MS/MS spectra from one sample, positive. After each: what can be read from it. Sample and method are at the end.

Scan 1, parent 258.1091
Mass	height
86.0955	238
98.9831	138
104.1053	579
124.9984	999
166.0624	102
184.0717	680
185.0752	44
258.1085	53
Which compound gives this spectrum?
Composition C8H21NO6P+; not identified further. A better scan would help confirm this. tR 0.3 min.

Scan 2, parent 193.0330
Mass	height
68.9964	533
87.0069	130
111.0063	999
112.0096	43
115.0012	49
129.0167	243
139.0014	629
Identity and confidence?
Composition C6H9O7+; not identified further. This ion alone may not settle the call. tR 0.3 min.

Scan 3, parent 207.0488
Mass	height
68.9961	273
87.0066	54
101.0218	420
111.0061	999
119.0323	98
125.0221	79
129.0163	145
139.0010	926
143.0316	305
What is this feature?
Ion formula probably C7H11O7+. A better scan would help confirm this. Much of the strong signal is not assigned to this ion. tR 0.5 min.

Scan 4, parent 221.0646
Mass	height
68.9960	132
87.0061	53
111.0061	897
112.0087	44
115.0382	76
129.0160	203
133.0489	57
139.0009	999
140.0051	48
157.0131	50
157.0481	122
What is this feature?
Losses from the precursor: CH2O2 + H2O to 157.0481. Small ions: 115.0382 C5H7O3+. tR 0.9 min.

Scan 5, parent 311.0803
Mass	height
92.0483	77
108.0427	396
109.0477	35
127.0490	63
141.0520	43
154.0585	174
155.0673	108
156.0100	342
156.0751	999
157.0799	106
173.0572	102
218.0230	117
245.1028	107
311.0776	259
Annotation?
Ion formula probably C12H15N4O4S+. A better scan would help confirm this. tR 4.4 min.

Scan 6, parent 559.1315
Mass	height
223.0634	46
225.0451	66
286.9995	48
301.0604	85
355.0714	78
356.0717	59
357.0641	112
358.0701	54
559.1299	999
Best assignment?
Likely siloxane background ion. A better scan would help confirm this. Confidence 0.93. tR 8.9 min.

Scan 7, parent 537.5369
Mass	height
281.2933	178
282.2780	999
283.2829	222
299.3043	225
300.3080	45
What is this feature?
[M+H]+ of C34H68N2O2; a weak lead is N-[2-(hexadecanoylamino)ethyl]hexadecanamide, CCCCCCCCCCCCCCCC(=O)NCCNC(=O)CCCCCCCCCCCCCCC or something close to it. Likely class: Fatty Acyls. Confidence 0.68. tR 11.9 min.
Fragment ions: 281.2933: C18H37N2+; 282.2780: C18H36NO+; 299.3043: C18H39N2O+
Structure candidates for C34H68N2O2 [M+H]+, most likely first: N-[2-(hexadecanoylamino)ethyl]hexadecanamide, CCCCCCCCCCCCCCCC(=O)NCCNC(=O)CCCCCCCCCCCCCCC (0.68); not listed (0.32)

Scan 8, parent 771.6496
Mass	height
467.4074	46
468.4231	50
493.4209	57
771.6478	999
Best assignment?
Ion formula probably C47H88NaO6+. tR 13.0 min.
Fragment ions: 493.4209: C29H58NaO4+; 771.6478: precursor

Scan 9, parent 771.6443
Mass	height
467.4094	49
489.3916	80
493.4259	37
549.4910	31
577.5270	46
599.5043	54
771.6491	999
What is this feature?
Ion C47H88NaO6+, likely [M+Na]+ of C47H88O6; structure open. Confidence 0.72. tR 13.1 min.
Fragment ions: 549.4910: C35H65O4+; 599.5043: C37H68NaO4+; 771.6491: precursor

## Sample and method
Source given for the study: food metagenome
MS platform: maXis
Sample: setting: solid material, frozen; method: C18 reverse phase UHPLC, ESI positive, Bruker maXis impact HD; material: Candy_NFS; extract: ethanol-water (19:1); food category: food_source_plant
Project: GFOP - Food - Beverage - Data set 1
